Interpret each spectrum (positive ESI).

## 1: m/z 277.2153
55.055	10	C4H7+
67.055	56	C5H7+
69.070	11	C5H9+
79.055	15	C6H7+ loss of C12H22O2
81.070	73	C6H9+ loss of C12H20O2
83.086	10	C6H11+ loss of C12H18O2
93.070	27	C7H9+ loss of C11H20O2
95.086	77	C7H11+ loss of C11H18O2
107.086	25	C8H11+ loss of C10H18O2
109.101	50	C8H13+ loss of C10H16O2
119.086	10	C9H11+ loss of C9H18O2
121.102	24	C9H13+ loss of C9H16O2
123.117	30	C9H15+ loss of C9H14O2
135.117	24	C10H15+ loss of C8H14O2
137.132	16	C10H17+ loss of C8H12O2
147.117	12	C11H15+ loss of C7H14O2
149.132	25	C11H17+ loss of C7H12O2
163.148	17	C12H19+ loss of C6H10O2
177.164	12	C13H21+ loss of C5H8O2
214.967	57
243.211	37
261.221	100
Assignment: Tentative composition C18H29O2+. The spectrum may be mixed. Retention 8.9 min. CE 40.

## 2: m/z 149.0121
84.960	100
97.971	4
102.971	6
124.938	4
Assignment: Reads as inorganic or metal-containing ion. Retention 8.9 min. CE 40.

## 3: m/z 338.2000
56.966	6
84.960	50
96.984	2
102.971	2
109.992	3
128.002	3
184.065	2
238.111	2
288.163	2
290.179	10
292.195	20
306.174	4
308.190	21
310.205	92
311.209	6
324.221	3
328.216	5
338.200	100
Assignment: Precursor loses CO to 310.205, CH2O to 308.190, CH2O2 to 292.195. Retention 8.9 min. CE 40.

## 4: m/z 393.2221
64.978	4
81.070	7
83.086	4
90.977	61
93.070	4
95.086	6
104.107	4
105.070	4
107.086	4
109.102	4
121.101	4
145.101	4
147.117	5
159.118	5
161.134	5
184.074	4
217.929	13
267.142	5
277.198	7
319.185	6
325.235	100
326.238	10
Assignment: By mass alone: 147.117 C11H15+, 95.086 C7H11+, 81.070 C6H9+. The spectrum may be mixed. Retention 8.9 min. CE 40.

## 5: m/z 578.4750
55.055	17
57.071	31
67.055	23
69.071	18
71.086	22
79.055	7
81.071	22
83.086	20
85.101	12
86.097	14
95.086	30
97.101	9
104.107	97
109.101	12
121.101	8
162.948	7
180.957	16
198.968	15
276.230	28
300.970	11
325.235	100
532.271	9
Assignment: By mass alone: 121.101 C9H13+, 109.101 C8H13+, 104.107 C5H14NO+, 97.101 C7H13+, 95.086 C7H11+, 86.097 C5H12N+, 85.101 C6H13+, 83.086 C6H11+, 81.071 C6H9+, 79.055 C6H7+, 71.086 C5H11+, 69.071 C5H9+, 67.055 C5H7+, 57.071 C4H9+, 55.055 C4H7+. Retention 8.9 min. CE 40.

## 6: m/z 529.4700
86.097	3
104.107	10	C5H14NO+
276.230	100	C16H31NNaO+
277.234	3
300.965	3
457.232	2
461.204	2
Assignment: A weak lead: FA 16:1 amide, C16H31NO, [2M+Na]+. Another ion of the same compound would help confirm this. Retention 9.0 min. CE 40.

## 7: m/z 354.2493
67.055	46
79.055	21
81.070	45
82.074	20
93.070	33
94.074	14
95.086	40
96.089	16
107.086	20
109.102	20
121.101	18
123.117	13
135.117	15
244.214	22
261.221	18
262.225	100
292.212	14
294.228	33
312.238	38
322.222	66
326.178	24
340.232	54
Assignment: Precursor loses C2H2O to 312.238. By mass alone: 135.117 C10H15+, 123.117 C9H15+, 121.101 C9H13+, 109.102 C8H13+, 107.086 C8H11+, 95.086 C7H11+, 93.070 C7H9+, 81.070 C6H9+, 79.055 C6H7+, 67.055 C5H7+. The spectrum may be mixed. Retention 9.0 min. CE 40.

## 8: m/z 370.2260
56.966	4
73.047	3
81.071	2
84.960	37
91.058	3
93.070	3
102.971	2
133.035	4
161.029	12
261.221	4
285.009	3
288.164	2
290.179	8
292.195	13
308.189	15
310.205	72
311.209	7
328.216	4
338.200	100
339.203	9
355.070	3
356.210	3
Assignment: Precursor loses CH4O to 338.200, C2H4O2 to 310.205. Retention 9.0 min. CE 40.

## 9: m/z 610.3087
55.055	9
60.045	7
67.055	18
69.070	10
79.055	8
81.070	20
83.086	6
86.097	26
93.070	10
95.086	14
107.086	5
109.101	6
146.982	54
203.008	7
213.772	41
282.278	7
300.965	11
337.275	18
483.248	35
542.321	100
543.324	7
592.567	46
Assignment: By mass alone: 109.101 C8H13+, 107.086 C8H11+, 95.086 C7H11+, 93.070 C7H9+, 86.097 C5H12N+, 83.086 C6H11+, 81.070 C6H9+, 79.055 C6H7+, 69.070 C5H9+, 67.055 C5H7+, 60.045 C2H6NO+, 55.055 C4H7+. Retention 9.0 min. CE 40.

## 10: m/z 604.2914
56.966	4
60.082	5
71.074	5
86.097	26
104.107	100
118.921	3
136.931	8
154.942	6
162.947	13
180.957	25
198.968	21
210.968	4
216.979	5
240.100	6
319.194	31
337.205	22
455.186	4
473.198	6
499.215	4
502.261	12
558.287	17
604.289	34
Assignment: Precursor loses CH2O2 to 558.287. By mass alone: 104.107 C5H14NO+, 86.097 C5H12N+. Ranked ion formulas (unconfirmed): C27H48N3O8P2+ 0.10. Retention 9.0 min. CE 40.

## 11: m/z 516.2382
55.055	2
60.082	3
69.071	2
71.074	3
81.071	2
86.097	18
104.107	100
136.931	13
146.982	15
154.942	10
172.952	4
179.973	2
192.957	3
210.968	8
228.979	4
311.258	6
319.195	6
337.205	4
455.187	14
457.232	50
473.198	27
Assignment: By mass alone: 104.107 C5H14NO+, 86.097 C5H12N+. The spectrum may be mixed. Retention 9.0 min. CE 40.

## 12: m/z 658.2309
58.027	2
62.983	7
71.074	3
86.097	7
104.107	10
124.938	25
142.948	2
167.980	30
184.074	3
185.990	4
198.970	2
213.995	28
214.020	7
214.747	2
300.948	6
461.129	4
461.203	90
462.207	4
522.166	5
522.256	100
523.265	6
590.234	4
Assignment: By mass alone: 104.107 C5H14NO+, 86.097 C5H12N+. Retention 9.0 min. CE 40.

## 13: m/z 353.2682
67.055	51	C5H7+
79.055	25	C6H7+
81.070	60	C6H9+
91.055	10	C7H7+
93.070	40	C7H9+
95.086	49	C7H11+
107.086	26	C8H11+
109.102	32	C8H13+
119.086	11	C9H11+
121.101	26	C9H13+
123.117	19	C9H15+
131.086	14	C10H11+
133.102	11	C10H13+
135.117	22	C10H15+
145.101	12	C11H13+
149.133	16	C11H17+
159.117	15	C12H15+ loss of C9H22O4
163.149	11	C12H19+ loss of C9H18O4
173.133	13	C13H17+ loss of C8H20O4
243.211	23	C18H27+ loss of C3H10O4
261.221	100	C18H29O+ loss of C3H8O3
353.269	74	precursor
Assignment: A weak lead: MG 18:3, C21H36O4, [M+H]+. Retention 9.0 min. CE 40.

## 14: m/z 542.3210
55.055	11	C4H7+
57.034	7	C3H5O+
67.055	20	C5H7+
69.071	12	C5H9+
71.074	7
79.055	6	C6H7+
81.070	22	C6H9+
83.086	9	C6H11+
86.097	49	C5H12N+
93.070	6	C7H9+
95.086	18	C7H11+
104.107	4
107.086	4	C8H11+
109.101	7	C8H13+
121.102	4	C9H13+
146.982	89	C2H5NaO4P+
213.923	8
213.949	4
337.274	20	C21H37O3+
359.256	5	C21H36NaO3+ loss of C5H14NO4P
483.249	100	C23H41NaO7P+ loss of C3H9N
542.322	84	precursor
Assignment: Likely the lipid LPC 18:2 (C26H50NO7P, [M+Na]+). Retention 9.0 min. CE 40.

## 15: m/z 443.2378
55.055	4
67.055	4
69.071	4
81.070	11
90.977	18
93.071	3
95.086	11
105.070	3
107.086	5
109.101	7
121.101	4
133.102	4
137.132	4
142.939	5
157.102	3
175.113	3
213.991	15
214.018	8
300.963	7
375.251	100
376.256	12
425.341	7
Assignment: By mass alone: 109.101 C8H13+, 95.086 C7H11+, 81.070 C6H9+. Ranked ion formulas (unconfirmed): C21H35N2O8+ 0.09. Retention 9.0 min. CE 40.

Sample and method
Species: Triticum aestivum
Acquired on: Thermo Q Exactive HF-X Orbitrap
Extract: 80% methanol
Strain: Zhoumai 22
Method: positive polarity, C18
Material: grain
Run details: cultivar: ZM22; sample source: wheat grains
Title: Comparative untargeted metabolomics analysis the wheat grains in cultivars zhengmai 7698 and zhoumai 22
